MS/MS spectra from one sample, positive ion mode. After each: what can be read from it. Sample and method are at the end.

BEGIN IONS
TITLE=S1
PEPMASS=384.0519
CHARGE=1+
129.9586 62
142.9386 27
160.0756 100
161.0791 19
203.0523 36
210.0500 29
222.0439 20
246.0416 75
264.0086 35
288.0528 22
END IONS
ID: Not annotated. tR 0.5 min.

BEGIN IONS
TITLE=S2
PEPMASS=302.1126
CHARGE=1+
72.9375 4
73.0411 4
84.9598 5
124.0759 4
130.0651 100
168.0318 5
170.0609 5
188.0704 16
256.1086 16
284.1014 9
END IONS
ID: Ranked ion formulas (unconfirmed): C15H16N3O4+ (63% of fragment height). The first would be C15H15N3O4 as [M+H]+. Under C15H16N3O4+: peaks explained: 256.1086 C14H14N3O2+, 188.0704 C11H10NO2+, 170.0609 C11H8NO+, 130.0651 C9H8N+. tR 2.3 min.

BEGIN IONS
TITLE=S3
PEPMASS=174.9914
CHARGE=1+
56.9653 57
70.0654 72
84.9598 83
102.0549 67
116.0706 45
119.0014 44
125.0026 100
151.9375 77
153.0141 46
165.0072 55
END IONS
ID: Unassigned. tR 0.8 min.
